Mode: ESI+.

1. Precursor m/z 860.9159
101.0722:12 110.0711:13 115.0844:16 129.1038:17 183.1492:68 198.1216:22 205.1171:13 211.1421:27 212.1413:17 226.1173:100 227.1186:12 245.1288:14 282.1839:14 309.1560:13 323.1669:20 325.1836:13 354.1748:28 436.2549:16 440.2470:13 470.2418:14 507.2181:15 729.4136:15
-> Small ions: 110.0711 C5H8N3+. No confident formula. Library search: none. Retention time: 300 s.

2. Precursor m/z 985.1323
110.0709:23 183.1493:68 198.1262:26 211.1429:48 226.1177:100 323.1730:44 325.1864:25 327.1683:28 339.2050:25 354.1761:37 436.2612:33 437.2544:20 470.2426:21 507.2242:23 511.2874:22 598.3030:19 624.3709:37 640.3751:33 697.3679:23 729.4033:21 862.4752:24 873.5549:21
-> Small ions: 110.0709 C5H8N3+. No confident formula. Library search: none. Retention time: 302 s.

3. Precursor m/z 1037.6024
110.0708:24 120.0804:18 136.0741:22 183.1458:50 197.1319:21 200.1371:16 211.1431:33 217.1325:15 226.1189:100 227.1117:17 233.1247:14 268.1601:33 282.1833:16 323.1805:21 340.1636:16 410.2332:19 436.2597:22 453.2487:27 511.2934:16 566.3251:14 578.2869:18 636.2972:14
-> Small ions: 120.0804 C8H10N+, 110.0708 C5H8N3+. No confident formula. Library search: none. Retention time: 310 s.

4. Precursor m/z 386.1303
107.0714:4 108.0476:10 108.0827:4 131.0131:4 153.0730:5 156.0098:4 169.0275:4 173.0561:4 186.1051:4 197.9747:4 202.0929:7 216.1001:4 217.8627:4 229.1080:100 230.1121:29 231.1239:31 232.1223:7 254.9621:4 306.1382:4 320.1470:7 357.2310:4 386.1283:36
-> Ion formula C18H20N5O3S+; adduct and structure open. This scan alone may not settle the call. Retention time: 322 s.
Annotated peaks: 386.1283 = C18H20N5O3S+ (precursor) | 231.1239 = C12H15N4O+ | 229.1080 = C12H13N4O+ | 202.0929 = C6H12N5O3+ | 153.0730 = C9H13S+ | 108.0476 = C3H10NOS+
Ranked candidates for C18H19N5O3S [M+H]+: 13% COc1ccc(C)c(Nc2nccnc2NS(=O)(=O)c2cccc(N)c2)c1 | 7% Nc1ccc(S(=O)(=O)Nc2nc3ccccc3nc2N2CCOCC2)cc1 | 80% none of these

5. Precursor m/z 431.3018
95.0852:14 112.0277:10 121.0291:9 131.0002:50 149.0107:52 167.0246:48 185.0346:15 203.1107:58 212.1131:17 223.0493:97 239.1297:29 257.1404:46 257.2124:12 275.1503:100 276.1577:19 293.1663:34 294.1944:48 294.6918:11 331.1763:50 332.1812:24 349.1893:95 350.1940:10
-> Small ions: 95.0852 C7H11+. No confident formula. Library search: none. Retention time: 388 s.

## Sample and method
Organism: Homo sapiens
MS platform: maXis
Material: breast milk
Extract: methanol-water (4:1)
Clinical group: healthy
Method: positive ESI, C18 RP-UPLC, maXis Impact, 5 uL injection
Accession: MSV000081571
